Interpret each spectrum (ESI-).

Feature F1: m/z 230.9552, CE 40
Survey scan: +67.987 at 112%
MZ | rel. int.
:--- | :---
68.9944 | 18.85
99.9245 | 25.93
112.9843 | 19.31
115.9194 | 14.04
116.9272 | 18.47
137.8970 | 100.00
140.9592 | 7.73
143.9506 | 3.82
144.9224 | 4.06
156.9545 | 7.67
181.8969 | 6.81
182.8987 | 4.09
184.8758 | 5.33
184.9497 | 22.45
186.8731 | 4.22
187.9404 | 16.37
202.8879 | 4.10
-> Likely inorganic or metal-containing ion. Elutes at 1.9 min.

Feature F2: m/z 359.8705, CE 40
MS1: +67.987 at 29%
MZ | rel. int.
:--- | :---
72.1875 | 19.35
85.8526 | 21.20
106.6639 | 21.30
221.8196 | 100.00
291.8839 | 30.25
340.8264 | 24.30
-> Likely inorganic or metal-containing ion. This scan alone may not settle the call. Elutes at 1.9 min.

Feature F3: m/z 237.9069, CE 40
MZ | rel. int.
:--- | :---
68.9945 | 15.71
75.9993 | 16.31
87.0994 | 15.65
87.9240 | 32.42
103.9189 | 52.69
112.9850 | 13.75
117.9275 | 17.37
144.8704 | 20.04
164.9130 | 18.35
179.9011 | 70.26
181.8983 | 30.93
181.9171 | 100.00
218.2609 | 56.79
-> Likely inorganic or metal-containing ion. The spectrum may be mixed. Elutes at 1.9 min.

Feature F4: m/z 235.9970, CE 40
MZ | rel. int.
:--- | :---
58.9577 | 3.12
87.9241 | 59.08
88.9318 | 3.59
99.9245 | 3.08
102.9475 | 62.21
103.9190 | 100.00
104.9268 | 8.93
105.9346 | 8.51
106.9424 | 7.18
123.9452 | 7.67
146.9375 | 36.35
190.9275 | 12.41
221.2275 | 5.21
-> Likely inorganic or metal-containing ion. The spectrum may be mixed. Elutes at 2.0 min.

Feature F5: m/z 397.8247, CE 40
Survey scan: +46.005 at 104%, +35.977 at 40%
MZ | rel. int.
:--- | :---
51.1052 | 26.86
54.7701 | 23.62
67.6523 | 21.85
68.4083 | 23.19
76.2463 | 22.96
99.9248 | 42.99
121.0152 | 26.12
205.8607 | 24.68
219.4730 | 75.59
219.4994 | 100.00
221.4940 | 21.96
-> Likely inorganic or metal-containing ion. This scan alone may not settle the call. Elutes at 2.0 min.

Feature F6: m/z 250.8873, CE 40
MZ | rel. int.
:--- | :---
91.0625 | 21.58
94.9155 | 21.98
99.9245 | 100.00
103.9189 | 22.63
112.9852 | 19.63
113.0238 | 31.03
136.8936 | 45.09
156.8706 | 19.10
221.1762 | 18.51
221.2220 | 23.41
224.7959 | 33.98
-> Likely inorganic or metal-containing ion. The spectrum may be mixed. Elutes at 2.0 min.

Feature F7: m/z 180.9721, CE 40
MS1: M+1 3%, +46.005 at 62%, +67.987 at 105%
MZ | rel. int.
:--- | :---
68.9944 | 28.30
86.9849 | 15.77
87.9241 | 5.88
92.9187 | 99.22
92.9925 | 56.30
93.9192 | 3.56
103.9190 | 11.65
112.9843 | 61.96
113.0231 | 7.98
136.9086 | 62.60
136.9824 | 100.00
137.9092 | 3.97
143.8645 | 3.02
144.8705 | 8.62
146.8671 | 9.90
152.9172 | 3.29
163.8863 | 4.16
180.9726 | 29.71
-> Likely inorganic or metal-containing ion. Elutes at 2.0 min.

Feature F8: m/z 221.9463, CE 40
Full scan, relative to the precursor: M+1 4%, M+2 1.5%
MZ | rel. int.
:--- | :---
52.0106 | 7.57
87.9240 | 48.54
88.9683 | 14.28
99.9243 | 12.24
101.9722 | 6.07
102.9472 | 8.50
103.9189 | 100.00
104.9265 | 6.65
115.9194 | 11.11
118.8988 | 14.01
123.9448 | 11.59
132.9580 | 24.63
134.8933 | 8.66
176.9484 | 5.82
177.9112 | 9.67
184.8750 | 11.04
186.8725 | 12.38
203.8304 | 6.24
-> Likely inorganic or metal-containing ion. Elutes at 2.0 min.

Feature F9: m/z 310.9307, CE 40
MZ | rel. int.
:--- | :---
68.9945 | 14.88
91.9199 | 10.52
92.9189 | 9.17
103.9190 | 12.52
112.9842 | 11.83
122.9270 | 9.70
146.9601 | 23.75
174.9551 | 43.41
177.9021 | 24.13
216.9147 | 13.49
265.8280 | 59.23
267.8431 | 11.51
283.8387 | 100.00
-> Likely inorganic or metal-containing ion. The spectrum may be mixed. Elutes at 2.1 min.

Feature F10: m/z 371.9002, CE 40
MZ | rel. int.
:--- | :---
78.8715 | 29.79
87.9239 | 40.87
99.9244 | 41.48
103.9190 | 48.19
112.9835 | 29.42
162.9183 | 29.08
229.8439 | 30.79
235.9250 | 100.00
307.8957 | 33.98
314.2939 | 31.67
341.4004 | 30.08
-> Likely inorganic or metal-containing ion. Elutes at 2.1 min.

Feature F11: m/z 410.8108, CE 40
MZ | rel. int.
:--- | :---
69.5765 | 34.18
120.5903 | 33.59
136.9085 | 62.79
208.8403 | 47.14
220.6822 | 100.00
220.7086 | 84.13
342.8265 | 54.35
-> Likely inorganic or metal-containing ion. Elutes at 2.1 min.

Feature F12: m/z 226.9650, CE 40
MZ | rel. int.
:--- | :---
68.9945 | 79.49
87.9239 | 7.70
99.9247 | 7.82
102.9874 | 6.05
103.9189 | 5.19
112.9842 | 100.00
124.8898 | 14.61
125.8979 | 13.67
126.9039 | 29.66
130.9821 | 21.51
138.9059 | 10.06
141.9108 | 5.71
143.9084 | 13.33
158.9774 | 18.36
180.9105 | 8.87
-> Likely inorganic or metal-containing ion. The spectrum may be mixed. Elutes at 2.1 min.

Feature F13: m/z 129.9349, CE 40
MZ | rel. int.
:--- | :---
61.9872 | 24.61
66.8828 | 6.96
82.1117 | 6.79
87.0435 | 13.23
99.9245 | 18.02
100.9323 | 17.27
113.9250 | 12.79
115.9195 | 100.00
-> Likely inorganic or metal-containing ion. The spectrum may be mixed. Elutes at 2.1 min.

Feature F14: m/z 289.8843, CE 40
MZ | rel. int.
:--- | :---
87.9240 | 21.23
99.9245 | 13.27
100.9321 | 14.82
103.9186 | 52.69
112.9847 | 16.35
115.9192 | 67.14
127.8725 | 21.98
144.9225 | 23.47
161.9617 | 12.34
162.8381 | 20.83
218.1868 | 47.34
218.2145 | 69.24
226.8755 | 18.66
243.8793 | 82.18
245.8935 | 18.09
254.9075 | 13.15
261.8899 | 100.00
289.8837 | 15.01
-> Precursor loses CO to 261.8899, CH2O2 to 243.8793. No confident formula. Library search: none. The spectrum may be mixed. Elutes at 2.1 min.

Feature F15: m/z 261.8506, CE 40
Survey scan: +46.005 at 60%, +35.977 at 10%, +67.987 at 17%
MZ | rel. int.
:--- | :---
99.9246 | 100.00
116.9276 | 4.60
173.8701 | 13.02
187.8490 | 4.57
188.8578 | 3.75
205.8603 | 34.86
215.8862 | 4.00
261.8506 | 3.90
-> Likely inorganic or metal-containing ion. Elutes at 2.1 min.

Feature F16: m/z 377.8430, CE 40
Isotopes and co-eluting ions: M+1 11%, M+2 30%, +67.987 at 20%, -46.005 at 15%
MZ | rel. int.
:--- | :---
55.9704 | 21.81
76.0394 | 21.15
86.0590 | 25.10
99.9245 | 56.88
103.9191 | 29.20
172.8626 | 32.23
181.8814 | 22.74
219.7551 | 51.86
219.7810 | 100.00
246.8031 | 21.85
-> Likely inorganic or metal-containing ion. Elutes at 2.1 min.

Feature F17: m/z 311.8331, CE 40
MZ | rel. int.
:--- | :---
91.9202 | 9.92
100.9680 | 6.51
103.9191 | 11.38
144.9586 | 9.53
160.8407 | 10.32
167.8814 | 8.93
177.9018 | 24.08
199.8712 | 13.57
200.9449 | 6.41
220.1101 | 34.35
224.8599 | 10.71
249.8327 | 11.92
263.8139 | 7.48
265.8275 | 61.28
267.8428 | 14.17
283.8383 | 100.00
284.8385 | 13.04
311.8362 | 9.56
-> Likely inorganic or metal-containing ion. The spectrum may be mixed. Elutes at 2.1 min.

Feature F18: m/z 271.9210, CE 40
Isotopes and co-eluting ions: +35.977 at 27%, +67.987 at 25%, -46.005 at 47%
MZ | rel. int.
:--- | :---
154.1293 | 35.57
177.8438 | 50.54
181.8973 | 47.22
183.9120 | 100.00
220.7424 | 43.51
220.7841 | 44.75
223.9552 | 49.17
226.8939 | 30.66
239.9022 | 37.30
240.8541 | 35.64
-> Likely inorganic or metal-containing ion. Elutes at 2.2 min.

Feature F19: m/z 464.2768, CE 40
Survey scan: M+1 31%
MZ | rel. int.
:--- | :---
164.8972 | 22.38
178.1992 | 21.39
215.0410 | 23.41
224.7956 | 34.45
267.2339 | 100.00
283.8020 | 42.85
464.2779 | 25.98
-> Likely formula C22H44NO7P ([M-H]-, ion C22H43NO7P-). Some main peaks are unassigned, so the spectrum may be mixed. Elutes at 2.2 min.

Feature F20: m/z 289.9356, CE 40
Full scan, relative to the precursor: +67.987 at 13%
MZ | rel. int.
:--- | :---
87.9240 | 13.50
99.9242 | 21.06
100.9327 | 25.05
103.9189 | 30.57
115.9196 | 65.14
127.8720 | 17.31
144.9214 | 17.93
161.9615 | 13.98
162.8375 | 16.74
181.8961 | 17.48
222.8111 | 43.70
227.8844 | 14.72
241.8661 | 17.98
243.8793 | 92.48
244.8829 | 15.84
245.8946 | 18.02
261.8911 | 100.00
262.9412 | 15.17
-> Likely inorganic or metal-containing ion. Elutes at 2.2 min.

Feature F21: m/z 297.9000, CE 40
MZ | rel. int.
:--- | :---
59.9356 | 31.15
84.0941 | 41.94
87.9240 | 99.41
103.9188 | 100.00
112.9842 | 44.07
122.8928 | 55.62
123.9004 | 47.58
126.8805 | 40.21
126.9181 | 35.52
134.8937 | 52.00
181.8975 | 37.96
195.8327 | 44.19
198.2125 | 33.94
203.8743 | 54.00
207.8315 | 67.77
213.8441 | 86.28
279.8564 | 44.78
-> Likely inorganic or metal-containing ion. The spectrum may be mixed. Elutes at 2.2 min.

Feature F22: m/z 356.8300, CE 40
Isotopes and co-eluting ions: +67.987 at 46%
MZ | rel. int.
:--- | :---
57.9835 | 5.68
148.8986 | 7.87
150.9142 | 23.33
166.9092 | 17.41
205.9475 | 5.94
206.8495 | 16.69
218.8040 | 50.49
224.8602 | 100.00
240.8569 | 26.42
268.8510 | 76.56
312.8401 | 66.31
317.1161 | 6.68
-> Likely inorganic or metal-containing ion. Elutes at 2.2 min.

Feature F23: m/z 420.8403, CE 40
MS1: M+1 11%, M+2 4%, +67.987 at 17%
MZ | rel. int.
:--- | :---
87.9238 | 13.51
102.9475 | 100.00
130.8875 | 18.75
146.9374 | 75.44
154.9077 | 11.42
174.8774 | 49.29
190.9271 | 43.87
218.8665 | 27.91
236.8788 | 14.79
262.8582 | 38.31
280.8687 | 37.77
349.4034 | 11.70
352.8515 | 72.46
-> Likely inorganic or metal-containing ion. Elutes at 2.2 min.

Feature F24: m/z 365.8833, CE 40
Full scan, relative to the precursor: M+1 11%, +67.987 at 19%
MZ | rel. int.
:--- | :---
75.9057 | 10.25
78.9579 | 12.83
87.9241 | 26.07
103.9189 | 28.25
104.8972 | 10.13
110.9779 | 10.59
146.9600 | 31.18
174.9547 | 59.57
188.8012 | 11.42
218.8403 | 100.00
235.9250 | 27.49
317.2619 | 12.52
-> Likely inorganic or metal-containing ion. Elutes at 2.2 min.

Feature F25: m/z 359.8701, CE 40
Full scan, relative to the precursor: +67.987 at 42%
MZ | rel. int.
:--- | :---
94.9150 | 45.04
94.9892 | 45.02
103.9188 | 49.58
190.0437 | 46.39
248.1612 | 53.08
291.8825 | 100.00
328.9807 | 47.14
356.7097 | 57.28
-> Likely inorganic or metal-containing ion. Elutes at 2.2 min.

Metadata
Species: Edwardsiella tarda
Acquired on: Agilent 6470A
Sample: time: 5 h; treatment: exogenous L-arginine; strain: ATCC 15947; medium: M9 minimal medium; material: Bacterial cells; chromatography: Normal phase; Agilent ZORBAX Eclipse Plus C18 (100 x 2.1 mm, 3.5 µm)
Title: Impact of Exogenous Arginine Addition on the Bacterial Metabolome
